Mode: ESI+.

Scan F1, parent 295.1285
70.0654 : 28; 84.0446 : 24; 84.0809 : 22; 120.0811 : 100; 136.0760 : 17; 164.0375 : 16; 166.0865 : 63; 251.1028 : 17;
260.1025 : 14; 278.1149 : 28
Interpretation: [M+H]+ of C14H18N2O5; a weak lead is Glutamylphenylalanine, NC(CCC(=O)NC(Cc1ccccc1)C(=O)O)C(=O)O or something close to it. Eluted at 113 s.
Peaks:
  251.1028 = C12H15N2O4+ (C2H4O lost)
  166.0865 = C9H12NO2+
  136.0760 = C8H10NO+
  120.0811 = C8H10N+
  84.0809 = C5H10N+
  84.0446 = C4H6NO+
  70.0654 = C4H8N+
Chance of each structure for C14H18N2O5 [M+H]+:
  Glutamylphenylalanine, NC(CCC(=O)NC(Cc1ccccc1)C(=O)O)C(=O)O: 0.18
  other: 0.82

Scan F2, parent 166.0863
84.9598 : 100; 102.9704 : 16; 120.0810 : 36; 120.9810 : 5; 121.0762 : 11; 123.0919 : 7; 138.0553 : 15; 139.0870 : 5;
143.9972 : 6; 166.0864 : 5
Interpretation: Ion formula C9H12NO2+; adduct and structure open. Possibly formed in the source. Much of the strong signal is not assigned to this ion. Eluted at 117 s.

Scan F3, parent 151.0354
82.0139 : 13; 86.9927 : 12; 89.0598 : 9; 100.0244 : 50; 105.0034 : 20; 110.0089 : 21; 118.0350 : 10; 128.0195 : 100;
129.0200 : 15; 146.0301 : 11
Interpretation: Reads as magnesium adduct ion (MgC5H7N2O2+). Eluted at 118 s.

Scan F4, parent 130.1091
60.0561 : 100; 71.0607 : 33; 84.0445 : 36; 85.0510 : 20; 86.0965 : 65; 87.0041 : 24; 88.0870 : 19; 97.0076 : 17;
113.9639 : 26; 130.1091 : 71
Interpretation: Ion C4H12N5+, likely [M+H]+ of C4H11N5; structure open. Eluted at 118 s.

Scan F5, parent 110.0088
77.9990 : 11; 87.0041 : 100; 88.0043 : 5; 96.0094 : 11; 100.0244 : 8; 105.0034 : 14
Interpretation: Reads as magnesium adduct ion (MgC3H4NO2+). Eluted at 121 s.

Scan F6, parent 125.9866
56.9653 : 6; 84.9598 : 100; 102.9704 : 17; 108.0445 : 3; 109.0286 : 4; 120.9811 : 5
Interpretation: Reads as calcium adduct ion (CaC3H4NO2+). Eluted at 121 s.

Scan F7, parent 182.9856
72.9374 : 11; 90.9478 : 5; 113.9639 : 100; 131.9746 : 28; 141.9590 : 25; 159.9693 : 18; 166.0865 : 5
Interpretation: Likely inorganic or metal-containing ion. Eluted at 122 s.

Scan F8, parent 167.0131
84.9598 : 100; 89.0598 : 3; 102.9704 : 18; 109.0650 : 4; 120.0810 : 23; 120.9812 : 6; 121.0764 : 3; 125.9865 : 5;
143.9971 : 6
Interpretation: Reads as calcium adduct ion (CaC5H7N2O2+). Eluted at 123 s.

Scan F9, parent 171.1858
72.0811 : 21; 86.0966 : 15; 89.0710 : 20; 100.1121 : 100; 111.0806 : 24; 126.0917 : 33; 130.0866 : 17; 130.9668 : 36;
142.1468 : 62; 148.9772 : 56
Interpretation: Ion C10H23N2+, likely [M+H]+ of C10H22N2; structure open. Eluted at 124 s.
Peaks:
  100.1121 = C6H14N+ (C4H9N lost)
  86.0966 = C5H12N+ (C5H11N lost)
  72.0811 = C4H10N+ (C6H13N lost)

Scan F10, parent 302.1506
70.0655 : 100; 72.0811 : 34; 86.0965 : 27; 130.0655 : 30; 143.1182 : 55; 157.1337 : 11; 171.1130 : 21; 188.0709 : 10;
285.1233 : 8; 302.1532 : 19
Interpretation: [M+H]+ of C16H19N3O3; probably prolyltryptophan, O=C(O)C(Cc1c[nH]c2ccccc12)NC(=O)C1CCCN1 or a near isomer. Likely class: Carboxylic acids and derivatives. Eluted at 128 s.
Peaks:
  302.1532 = precursor
  285.1233 = C16H17N2O3+ (NH3 lost)
  188.0709 = C11H10NO2+
  171.1130 = C8H15N2O2+
  143.1182 = C7H15N2O+
  130.0655 = C9H8N+
  86.0965 = C5H12N+
  72.0811 = C4H10N+
  70.0655 = C4H8N+
Chance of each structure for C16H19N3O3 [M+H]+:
  prolyltryptophan, O=C(O)C(Cc1c[nH]c2ccccc12)NC(=O)C1CCCN1: 0.72
  other: 0.28

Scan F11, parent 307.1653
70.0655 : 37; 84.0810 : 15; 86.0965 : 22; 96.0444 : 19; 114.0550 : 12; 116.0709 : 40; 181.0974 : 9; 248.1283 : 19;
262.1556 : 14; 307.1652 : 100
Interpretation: Ion C16H23N2O4+, likely [M+H]+ of C16H22N2O4; structure open. A better scan would help confirm this. Eluted at 129 s.
Peaks:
  307.1652 = precursor
  248.1283 = C14H18NO3+ (C2H5NO lost)
  181.0974 = C9H13N2O2+
  116.0709 = C5H10NO2+
  114.0550 = C5H8NO2+
  96.0444 = C5H6NO+
  86.0965 = C5H12N+
  84.0810 = C5H10N+
  70.0655 = C4H8N+

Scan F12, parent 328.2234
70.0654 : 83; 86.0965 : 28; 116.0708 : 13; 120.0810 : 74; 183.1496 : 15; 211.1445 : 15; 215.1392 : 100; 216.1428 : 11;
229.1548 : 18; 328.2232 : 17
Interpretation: Ion C16H30N3O4+, likely [M+H]+ of C16H29N3O4; structure open. Likely class: Carboxylic acids and derivatives. Eluted at 130 s.
Peaks:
  328.2232 = precursor
  229.1548 = C11H21N2O3+ (C5H9NO lost)
  215.1392 = C10H19N2O3+
  211.1445 = C11H19N2O2+
  183.1496 = C10H19N2O+
  120.0810 = C8H10N+
  116.0708 = C5H10NO2+
  86.0965 = C5H12N+
  70.0654 = C4H8N+
Chance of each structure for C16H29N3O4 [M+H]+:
  Ile-Val-Pro, CCC(C)C(N)C(=O)NC(C(=O)N1CCCC1C(=O)O)C(C)C: 0.09
  Ile-Pro-Val, CCC(C)C(N)C(=O)N1CCCC1C(=O)NC(C(=O)O)C(C)C: 0.07
  Val-Ile-Pro, CCC(C)C(NC(=O)C(N)C(C)C)C(=O)N1CCCC1C(=O)O: 0.03
  other: 0.81

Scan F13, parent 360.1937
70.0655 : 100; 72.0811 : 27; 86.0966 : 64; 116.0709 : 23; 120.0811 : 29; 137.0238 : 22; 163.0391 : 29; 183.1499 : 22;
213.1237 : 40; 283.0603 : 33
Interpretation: Best ion formula, uncertain: C16H30N3O4S+. A better scan would help confirm this. Eluted at 133 s.
Peaks:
  213.1237 = C10H17N2O3+
  183.1499 = C10H19N2O+
  163.0391 = C9H7O3+
  137.0238 = C7H5O3+
  120.0811 = C8H10N+
  116.0709 = C5H10NO2+
  86.0966 = C5H12N+
  72.0811 = C4H10N+
  70.0655 = C4H8N+

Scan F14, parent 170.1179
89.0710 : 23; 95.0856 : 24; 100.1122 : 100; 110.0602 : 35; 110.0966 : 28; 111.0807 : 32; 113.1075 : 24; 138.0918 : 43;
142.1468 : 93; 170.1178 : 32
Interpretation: Ion C9H16NO2+, likely [M+H]+ of C9H15NO2; structure open. Eluted at 134 s.
Peaks:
  170.1178 = precursor
  138.0918 = C8H12NO+ (CH4O lost)
  111.0807 = C7H11O+ (C2H5NO lost)
  110.0966 = C7H12N+ (C2H4O2 lost)
  110.0602 = C6H8NO+ (C3H8O lost)
  100.1122 = C6H14N+ (C3H2O2 lost)
  95.0856 = C7H11+ (C2H5NO2 lost)

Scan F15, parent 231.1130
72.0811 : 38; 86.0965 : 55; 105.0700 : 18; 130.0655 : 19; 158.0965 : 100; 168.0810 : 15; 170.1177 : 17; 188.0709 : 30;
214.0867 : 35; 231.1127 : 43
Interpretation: Likely Tetrahydroharman-3-carboxylic acid, CC1NC(C(=O)O)Cc2c1[nH]c1ccccc21 (C13H14N2O2, [M+H]+). Likely class: Harmala alkaloids. Eluted at 134 s.
Peaks:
  231.1127 = precursor
  214.0867 = C13H12NO2+ (NH3 lost)
  188.0709 = C11H10NO2+ (C2H5N lost)
  168.0810 = C12H10N+ (CH5NO2 lost)
  158.0965 = C11H12N+ (C2H3NO2 lost)
  130.0655 = C9H8N+ indolylmethyl (quinolinium)
  105.0700 = C8H9+
  72.0811 = C4H10N+
Chance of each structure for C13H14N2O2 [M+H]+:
  Tetrahydroharman-3-carboxylic acid, CC1NC(C(=O)O)Cc2c1[nH]c1ccccc21: 0.88
  other: 0.12
